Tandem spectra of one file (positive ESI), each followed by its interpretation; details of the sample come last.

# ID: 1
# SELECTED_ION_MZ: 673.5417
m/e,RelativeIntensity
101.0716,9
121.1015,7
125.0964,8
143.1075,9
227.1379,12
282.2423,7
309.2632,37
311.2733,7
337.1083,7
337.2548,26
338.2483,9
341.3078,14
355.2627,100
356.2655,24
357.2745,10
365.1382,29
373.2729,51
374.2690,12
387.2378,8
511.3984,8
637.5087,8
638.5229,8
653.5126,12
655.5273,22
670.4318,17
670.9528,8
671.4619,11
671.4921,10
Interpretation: Peaks explained: 655.5273 C42H71O5+, 511.3984 C30H55O6+, 373.2729 C24H37O3+, 355.2627 C24H35O2+. [M+H]+ of C42H72O6; a weak lead is CCCCCCCCC=CCCCCCCCC(=O)OC1CCC2(C)C(C1)CC(O)C1C2CC(O)C2(C)C(C(C)CCC(=O)O)CCC12 or something close to it. Observed at 8.6 min.

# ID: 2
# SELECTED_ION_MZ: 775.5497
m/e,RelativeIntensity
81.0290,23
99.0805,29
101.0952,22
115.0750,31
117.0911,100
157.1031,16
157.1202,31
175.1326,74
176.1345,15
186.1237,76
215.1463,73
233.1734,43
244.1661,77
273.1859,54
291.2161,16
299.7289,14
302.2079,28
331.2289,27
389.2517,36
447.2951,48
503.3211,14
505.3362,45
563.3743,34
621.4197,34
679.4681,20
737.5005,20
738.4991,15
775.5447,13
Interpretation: Fragments with one fitting formula: 117.0911 C6H13O2+, 99.0805 C6H11O+. No confident formula. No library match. Observed at 8.6 min.

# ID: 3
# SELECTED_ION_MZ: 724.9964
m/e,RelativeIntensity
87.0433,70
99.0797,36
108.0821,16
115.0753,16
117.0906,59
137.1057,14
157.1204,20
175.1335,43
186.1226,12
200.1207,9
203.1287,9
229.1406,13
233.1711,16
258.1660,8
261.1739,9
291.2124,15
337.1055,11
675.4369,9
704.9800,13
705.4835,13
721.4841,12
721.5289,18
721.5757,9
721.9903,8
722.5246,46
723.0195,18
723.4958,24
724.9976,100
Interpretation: Fragments with one fitting formula: 115.0753 C6H11O2+, 87.0433 C4H7O2+. No confident formula. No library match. Observed at 8.6 min.

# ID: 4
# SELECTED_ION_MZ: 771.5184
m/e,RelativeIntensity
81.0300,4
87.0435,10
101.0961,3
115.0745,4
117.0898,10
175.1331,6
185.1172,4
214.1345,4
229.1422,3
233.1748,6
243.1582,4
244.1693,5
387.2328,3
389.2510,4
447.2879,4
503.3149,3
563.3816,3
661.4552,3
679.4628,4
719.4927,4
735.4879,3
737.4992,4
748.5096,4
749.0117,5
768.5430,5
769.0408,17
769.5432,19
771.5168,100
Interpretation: Fragments with one fitting formula: 101.0961 C6H13O+, 87.0435 C4H7O2+. No confident formula. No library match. Observed at 8.7 min.

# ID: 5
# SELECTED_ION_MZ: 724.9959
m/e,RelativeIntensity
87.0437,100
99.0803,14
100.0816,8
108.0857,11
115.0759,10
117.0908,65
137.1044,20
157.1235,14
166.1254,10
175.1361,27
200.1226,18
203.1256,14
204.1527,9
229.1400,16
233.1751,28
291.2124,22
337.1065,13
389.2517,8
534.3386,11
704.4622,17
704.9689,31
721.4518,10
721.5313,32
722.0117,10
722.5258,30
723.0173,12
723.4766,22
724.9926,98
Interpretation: Fragments with one fitting formula: 115.0759 C6H11O2+, 87.0437 C4H7O2+. No confident formula. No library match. Observed at 8.6 min.

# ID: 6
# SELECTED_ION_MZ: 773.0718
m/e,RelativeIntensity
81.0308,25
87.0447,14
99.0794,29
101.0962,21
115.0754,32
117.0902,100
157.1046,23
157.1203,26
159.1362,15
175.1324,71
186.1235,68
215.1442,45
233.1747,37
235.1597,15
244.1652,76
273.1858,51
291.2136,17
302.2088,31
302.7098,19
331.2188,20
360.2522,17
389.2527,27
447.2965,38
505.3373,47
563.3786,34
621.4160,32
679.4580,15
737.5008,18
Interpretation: Fragments with one fitting formula: 115.0754 C6H11O2+, 101.0962 C6H13O+, 87.0447 C4H7O2+. No confident formula. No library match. Observed at 8.6 min.

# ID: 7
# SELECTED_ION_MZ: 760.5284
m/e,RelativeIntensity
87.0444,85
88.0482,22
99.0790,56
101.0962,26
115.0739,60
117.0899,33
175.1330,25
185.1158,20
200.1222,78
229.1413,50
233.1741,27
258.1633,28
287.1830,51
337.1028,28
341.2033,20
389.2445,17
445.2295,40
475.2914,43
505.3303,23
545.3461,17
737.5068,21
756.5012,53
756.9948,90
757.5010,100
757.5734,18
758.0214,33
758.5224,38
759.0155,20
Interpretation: Fragments with one fitting formula: 101.0962 C6H13O+, 87.0444 C4H7O2+. No confident formula. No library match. Observed at 8.7 min.

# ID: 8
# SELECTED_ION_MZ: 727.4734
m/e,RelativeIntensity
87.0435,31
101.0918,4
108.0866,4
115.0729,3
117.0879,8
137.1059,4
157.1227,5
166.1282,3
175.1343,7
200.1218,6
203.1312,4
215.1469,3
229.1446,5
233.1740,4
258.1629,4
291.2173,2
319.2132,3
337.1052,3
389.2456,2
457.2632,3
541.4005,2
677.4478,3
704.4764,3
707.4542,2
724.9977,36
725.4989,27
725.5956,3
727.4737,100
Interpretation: Fragments with one fitting formula: 157.1227 C9H17O2+, 87.0435 C4H7O2+. No confident formula. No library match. Observed at 8.6 min.

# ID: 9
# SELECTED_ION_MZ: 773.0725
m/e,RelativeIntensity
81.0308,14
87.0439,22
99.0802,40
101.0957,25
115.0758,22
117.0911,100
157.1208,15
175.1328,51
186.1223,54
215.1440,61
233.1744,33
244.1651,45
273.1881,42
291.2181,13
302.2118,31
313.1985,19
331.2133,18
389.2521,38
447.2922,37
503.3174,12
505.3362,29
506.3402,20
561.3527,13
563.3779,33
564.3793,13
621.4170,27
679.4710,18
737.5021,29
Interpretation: Fragments with one fitting formula: 117.0911 C6H13O2+, 115.0758 C6H11O2+, 87.0439 C4H7O2+. No confident formula. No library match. Observed at 8.6 min.

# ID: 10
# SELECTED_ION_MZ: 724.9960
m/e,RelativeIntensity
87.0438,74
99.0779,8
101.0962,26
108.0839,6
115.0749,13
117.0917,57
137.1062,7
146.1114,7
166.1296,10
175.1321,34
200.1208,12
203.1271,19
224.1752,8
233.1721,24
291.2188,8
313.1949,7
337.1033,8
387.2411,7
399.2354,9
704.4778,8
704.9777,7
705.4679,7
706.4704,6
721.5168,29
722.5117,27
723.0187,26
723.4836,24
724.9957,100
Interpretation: Fragments with one fitting formula: 137.1062 C8H13N2+, 117.0917 C6H13O2+, 101.0962 C6H13O+, 87.0438 C4H7O2+. No confident formula. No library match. Observed at 8.6 min.

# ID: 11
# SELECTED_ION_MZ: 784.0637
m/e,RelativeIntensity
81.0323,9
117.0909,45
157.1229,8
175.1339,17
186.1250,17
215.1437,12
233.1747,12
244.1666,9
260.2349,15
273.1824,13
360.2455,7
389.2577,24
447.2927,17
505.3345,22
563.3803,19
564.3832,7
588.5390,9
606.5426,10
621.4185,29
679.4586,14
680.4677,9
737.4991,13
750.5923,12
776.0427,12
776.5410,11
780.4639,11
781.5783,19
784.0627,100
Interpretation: Fragments with one fitting formula: 157.1229 C9H17O2+, 117.0909 C6H13O2+. No confident formula. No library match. Observed at 8.5 min.

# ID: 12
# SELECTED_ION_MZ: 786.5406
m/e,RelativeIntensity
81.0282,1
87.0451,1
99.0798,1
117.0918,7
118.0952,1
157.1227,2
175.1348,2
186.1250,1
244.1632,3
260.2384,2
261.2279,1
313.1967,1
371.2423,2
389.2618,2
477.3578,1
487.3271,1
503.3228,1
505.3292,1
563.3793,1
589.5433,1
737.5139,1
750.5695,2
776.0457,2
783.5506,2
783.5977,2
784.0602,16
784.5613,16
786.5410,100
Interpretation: Best ion formula, uncertain: C46H77NO7P+. This scan alone may not settle the call. Observed at 8.5 min.

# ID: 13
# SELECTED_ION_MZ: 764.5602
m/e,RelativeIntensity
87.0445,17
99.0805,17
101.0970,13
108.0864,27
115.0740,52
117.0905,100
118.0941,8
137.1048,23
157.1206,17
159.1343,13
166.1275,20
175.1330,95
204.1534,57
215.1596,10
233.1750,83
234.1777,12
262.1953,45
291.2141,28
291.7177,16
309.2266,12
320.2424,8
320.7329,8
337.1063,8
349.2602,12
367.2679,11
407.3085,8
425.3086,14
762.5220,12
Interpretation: Best ion formula, uncertain: C44H79NO7P+. This scan alone may not settle the call. Observed at 8.6 min.

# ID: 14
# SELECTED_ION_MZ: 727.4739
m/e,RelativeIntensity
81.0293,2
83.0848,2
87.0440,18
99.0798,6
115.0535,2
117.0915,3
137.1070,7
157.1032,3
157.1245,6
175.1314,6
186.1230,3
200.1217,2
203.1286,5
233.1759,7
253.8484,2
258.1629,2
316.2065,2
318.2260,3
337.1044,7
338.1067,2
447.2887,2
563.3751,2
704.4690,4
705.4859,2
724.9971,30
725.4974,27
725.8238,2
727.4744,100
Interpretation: Fragments with one fitting formula: 137.1070 C8H13N2+, 117.0915 C6H13O2+, 115.0535 C9H7+, 87.0440 C4H7O2+, 83.0848 C6H11+. No confident formula. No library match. Observed at 8.6 min.

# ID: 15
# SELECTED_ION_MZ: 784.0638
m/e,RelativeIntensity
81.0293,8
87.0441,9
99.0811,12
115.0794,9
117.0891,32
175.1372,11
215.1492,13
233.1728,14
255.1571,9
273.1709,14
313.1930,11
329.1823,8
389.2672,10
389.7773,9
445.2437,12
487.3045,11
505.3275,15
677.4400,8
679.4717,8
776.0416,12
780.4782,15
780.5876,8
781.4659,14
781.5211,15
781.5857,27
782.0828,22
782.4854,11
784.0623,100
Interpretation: Fragments with one fitting formula: 99.0811 C6H11O+, 87.0441 C4H7O2+. No confident formula. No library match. Observed at 8.5 min.

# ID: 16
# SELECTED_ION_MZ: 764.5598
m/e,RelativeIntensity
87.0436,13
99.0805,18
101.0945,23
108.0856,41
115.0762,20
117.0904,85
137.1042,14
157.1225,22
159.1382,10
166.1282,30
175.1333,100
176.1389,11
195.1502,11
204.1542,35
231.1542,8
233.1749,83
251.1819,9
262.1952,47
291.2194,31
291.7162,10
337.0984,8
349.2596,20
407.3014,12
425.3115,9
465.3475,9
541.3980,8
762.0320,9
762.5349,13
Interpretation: Tentatively the lipid PC 36:4 (C44H80NO8P, [M+H-H2O]+). This scan alone may not settle the call. Observed at 8.6 min.

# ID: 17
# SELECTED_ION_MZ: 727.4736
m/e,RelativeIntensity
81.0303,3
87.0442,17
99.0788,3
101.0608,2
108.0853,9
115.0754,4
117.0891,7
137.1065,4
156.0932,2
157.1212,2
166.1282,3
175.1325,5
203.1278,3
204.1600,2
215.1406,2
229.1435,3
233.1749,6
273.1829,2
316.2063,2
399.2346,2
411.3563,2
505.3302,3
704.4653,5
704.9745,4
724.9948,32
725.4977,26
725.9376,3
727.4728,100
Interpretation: Fragments with one fitting formula: 137.1065 C8H13N2+, 115.0754 C6H11O2+, 87.0442 C4H7O2+. No confident formula. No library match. Observed at 8.6 min.

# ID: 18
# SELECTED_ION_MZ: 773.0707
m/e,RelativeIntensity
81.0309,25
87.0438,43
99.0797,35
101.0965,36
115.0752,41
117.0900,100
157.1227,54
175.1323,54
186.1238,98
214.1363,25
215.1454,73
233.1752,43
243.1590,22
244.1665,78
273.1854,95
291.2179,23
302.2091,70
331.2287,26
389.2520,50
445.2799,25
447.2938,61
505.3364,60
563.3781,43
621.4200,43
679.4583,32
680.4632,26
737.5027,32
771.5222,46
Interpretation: Fragments with one fitting formula: 157.1227 C9H17O2+, 101.0965 C6H13O+, 87.0438 C4H7O2+. No confident formula. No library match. Observed at 8.6 min.

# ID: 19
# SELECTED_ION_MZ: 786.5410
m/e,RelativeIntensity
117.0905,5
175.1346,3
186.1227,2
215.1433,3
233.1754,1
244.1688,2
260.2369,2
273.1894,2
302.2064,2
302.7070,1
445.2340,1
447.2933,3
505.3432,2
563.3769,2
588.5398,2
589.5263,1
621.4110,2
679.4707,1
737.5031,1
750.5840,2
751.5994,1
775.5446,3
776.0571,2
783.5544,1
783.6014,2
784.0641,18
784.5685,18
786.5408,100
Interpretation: Best ion formula, uncertain: C46H77NO7P+. This scan alone may not settle the call. Observed at 8.5 min.

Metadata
Organism or sample type: Homo sapiens
Acquired on: maXis
Study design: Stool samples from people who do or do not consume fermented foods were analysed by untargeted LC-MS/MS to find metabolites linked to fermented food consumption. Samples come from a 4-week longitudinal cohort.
Material: feces
Project: Danone fermentation study
Keywords: fecal, fermentation, fermented foods
MassIVE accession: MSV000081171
